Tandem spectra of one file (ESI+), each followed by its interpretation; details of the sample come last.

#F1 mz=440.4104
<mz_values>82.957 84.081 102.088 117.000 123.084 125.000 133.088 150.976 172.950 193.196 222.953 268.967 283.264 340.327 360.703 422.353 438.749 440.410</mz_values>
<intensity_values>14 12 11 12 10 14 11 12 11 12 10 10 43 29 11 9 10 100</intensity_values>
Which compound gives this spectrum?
Best ion formula, uncertain: C27H54NO3+. Retention time: 5.8 min.

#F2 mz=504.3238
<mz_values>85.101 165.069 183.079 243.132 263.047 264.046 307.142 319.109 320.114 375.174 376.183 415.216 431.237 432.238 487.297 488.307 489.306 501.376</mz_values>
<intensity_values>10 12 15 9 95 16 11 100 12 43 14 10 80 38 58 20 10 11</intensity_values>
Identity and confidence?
Best ion formula, uncertain: C29H47NO4P+. Estimated probability 0.57. Retention time: 6.7 min.
Assigned peaks: 488.307 C29H45O4P+• | 487.297 C29H44O4P+ loss of NH3 | 431.237 C25H36O4P+ loss of C4H11N | 375.174 C21H28O4P+ | 319.109 C17H20O4P+ | 263.047 C13H12O4P+ | 183.079 C13H11O+ | 165.069 C13H9+ | 85.101 C6H13+
Candidates for C29H43O4P [M+NH4]+, with the chance of each: 0.47 CC(C)(C)c1cc2c(c(C(C)(C)C)c1)OP(=O)(O)Oc1c(cc(C(C)(C)C)cc1C(C)(C)C)C2 | 0.53 none of these

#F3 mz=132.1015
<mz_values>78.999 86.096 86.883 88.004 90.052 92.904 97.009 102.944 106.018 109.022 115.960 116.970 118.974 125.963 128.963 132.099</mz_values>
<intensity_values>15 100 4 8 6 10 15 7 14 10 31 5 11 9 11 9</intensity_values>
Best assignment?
C6H14NO2+; most likely C6H13NO2 as [M+H]+. No structure assigned. A better scan would help confirm this. Estimated probability 0.93. Retention time: 8.0 min.
Assigned peaks: 86.096 C5H12N+ loss of CH2O2
Candidates for C6H13NO2 [M+H]+, with the chance of each: 0.16 Leucine, CC(C)CC(N)C(=O)O | 0.04 Isoleucine, CCC(C)C(N)C(=O)O | 0.80 none of these

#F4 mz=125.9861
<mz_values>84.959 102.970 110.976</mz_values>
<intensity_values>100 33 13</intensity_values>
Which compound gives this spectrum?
Likely inorganic or metal-containing ion. Estimated probability 0.80. Retention time: 5.4 min.

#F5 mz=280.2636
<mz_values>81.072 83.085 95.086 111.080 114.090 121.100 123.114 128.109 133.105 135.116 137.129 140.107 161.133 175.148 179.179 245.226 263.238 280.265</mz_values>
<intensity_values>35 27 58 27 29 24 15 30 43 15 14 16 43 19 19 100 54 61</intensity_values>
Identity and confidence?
A weak lead: FA 18:2 amide, C18H33NO, [M+H]+. Estimated probability 0.57. Retention time: 6.2 min.
Assigned peaks: 280.265 C18H34NO+ precursor | 263.238 C18H31O+ loss of NH3 | 245.226 C18H29+ loss of H2O + NH3 | 179.179 C13H23+ | 140.107 C8H14NO+ | 135.116 C10H15+ | 121.100 C9H13+ | 111.080 C7H11O+ | 95.086 C7H11+ | 83.085 C6H11+

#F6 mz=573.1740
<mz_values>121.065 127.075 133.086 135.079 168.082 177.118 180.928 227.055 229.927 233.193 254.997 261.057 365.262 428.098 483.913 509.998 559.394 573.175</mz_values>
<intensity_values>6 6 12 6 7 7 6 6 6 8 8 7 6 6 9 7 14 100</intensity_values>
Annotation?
Best ion formula, uncertain: C30H30NaO10+. A better scan would help confirm this. Retention time: 5.4 min.

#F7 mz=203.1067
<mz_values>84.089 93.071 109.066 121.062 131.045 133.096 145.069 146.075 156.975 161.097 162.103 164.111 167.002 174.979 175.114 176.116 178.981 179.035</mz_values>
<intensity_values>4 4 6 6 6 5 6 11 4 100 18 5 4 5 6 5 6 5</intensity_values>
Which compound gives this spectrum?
Best ion formula, uncertain: C13H15O2+. This spectrum alone may not be enough to confirm it. Retention time: 5.4 min.

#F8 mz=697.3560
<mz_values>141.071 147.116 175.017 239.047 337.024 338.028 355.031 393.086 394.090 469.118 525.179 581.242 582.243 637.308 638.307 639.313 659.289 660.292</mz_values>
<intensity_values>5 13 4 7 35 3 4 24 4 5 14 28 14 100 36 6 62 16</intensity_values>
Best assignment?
Fragments with one fitting formula: 147.116 C11H15+, 141.071 C11H9+. Retention time: 7.1 min.

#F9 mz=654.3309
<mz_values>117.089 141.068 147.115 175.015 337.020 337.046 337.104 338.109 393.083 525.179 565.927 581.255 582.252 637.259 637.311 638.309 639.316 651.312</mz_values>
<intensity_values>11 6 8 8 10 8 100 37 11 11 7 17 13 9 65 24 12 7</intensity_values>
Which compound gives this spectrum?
Unassigned. Retention time: 7.1 min.

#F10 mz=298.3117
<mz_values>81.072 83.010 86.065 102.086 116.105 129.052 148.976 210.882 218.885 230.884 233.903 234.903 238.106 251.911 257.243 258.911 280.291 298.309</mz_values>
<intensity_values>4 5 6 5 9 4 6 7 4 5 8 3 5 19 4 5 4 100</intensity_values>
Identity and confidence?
Best ion formula, uncertain: C19H40NO+. This spectrum alone may not be enough to confirm it. Retention time: 7.6 min.

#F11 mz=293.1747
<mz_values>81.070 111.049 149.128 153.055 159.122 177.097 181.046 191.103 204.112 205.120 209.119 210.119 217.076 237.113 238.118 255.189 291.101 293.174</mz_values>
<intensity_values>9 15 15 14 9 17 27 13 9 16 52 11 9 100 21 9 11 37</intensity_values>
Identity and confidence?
C17H25O4+; most likely C17H24O4 as [M+H]+. No structure assigned. Retention time: 5.4 min.

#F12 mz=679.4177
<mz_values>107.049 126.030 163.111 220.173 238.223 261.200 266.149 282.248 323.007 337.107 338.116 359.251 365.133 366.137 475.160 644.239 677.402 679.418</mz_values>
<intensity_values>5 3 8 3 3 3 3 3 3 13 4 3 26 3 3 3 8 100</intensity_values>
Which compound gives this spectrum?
Best ion formula, uncertain: C39H60NaO8+. Another ion of the same compound would help confirm this. Retention time: 7.0 min.

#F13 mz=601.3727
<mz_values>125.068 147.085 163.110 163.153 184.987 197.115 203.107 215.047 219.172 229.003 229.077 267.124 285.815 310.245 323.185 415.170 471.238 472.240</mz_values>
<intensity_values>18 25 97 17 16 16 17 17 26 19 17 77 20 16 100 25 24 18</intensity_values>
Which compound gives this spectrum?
Best ion formula, uncertain: C35H53O8+. A better scan would help confirm this. Some main peaks are unassigned, so the spectrum may be mixed. Retention time: 7.0 min.

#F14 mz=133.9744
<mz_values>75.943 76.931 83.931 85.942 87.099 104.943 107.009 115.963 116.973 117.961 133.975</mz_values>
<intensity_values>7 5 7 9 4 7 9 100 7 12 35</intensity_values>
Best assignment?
Likely inorganic or metal-containing ion. A better scan would help confirm this. Estimated probability 0.69. Retention time: 7.7 min.

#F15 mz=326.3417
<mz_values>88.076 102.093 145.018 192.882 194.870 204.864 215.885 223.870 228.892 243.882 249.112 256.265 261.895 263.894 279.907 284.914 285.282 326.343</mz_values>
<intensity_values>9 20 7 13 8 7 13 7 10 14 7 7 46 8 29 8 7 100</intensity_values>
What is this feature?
Fragments with one fitting formula: 88.076 C4H10NO+. Retention time: 7.9 min.

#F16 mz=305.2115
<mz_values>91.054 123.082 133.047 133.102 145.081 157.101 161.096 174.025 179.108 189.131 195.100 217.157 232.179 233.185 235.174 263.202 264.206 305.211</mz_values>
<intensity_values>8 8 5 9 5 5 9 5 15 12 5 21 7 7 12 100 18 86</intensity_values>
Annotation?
Composition C19H29O3+; not identified further. A better scan would help confirm this. Estimated probability 0.93. Retention time: 5.4 min.
Assigned peaks: 305.211 C19H29O3+ precursor | 263.202 C17H27O2+ loss of C2H2O | 217.157 C15H21O+ loss of C4H8O2 | 195.100 C11H15O3+ | 179.108 C11H15O2+ | 161.096 C11H13O+ | 157.101 C12H13+ | 91.054 C7H7+

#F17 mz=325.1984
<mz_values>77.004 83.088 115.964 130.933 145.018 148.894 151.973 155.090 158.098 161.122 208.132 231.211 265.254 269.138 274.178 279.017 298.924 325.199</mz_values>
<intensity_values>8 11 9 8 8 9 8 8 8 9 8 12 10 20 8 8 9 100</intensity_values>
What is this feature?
Composition C16H30NaO5+; not identified further. Another ion of the same compound would help confirm this. Retention time: 6.2 min.

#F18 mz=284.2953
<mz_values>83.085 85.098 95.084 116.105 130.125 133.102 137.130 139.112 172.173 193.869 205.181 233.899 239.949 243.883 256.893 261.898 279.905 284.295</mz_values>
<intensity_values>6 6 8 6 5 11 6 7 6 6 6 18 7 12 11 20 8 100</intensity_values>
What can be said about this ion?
Best ion formula, uncertain: C18H38NO+. Retention time: 7.1 min.

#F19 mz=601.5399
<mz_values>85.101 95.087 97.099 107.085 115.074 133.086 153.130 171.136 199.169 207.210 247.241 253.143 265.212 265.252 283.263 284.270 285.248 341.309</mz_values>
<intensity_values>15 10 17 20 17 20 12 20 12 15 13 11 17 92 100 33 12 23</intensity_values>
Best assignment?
Best ion formula, uncertain: C36H73O6+. Estimated probability 0.74. Retention time: 5.9 min.
Assigned peaks: 283.263 C18H35O2+ | 265.252 C18H33O+ | 247.241 C18H31+ | 207.210 C15H27+ | 199.169 C12H23O2+ | 107.085 C8H11+ | 85.101 C6H13+

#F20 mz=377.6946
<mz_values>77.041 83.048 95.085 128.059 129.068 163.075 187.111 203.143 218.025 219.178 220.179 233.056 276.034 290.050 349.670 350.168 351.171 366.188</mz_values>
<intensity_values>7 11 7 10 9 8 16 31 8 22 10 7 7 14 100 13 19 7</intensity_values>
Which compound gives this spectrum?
Fragments with one fitting formula: 95.085 C7H11+. Retention time: 7.0 min.

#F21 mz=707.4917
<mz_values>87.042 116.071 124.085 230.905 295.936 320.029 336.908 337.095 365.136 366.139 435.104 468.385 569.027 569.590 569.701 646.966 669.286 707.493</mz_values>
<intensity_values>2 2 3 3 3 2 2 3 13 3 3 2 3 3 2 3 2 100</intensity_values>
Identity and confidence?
Best ion formula, uncertain: C35H72NaO12+. Another ion of the same compound would help confirm this. Retention time: 6.2 min.

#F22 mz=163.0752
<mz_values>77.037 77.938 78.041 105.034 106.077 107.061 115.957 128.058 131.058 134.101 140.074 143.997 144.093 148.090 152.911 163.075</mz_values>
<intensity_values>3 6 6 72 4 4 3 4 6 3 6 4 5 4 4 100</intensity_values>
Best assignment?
Best ion formula, uncertain: C10H11O2+. May be an in-source fragment. Estimated probability 0.85. Retention time: 5.4 min.
Assigned peaks: 163.075 C10H11O2+ precursor | 105.034 C7H5O+ loss of C3H6O

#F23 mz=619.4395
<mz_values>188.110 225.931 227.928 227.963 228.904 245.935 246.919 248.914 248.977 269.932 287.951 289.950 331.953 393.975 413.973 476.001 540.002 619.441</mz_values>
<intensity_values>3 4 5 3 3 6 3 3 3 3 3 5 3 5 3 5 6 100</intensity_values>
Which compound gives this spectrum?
Best ion formula, uncertain: C31H64NaO10+. Another ion of the same compound would help confirm this. Retention time: 6.0 min.

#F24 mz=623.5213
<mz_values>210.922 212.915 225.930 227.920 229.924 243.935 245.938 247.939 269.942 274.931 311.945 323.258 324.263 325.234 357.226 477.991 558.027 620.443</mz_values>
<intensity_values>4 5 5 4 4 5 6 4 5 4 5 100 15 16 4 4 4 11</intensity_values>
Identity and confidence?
Composition C36H72NaO6+; not identified further. A better scan would help confirm this. Estimated probability 0.95. Retention time: 5.9 min.
Assigned peaks: 357.226 C17H34NaO6+ | 325.234 C17H34NaO4+ | 323.258 C20H35O3+

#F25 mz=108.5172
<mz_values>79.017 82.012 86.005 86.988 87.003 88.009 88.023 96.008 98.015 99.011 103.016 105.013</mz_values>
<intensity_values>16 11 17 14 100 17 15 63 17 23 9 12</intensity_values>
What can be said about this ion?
No annotation. Retention time: 5.6 min.

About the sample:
MS platform: maXis
Run type: blank
Study: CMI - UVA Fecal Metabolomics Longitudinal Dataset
Tags: CMI, GNPS, Fecal, Metabolomics
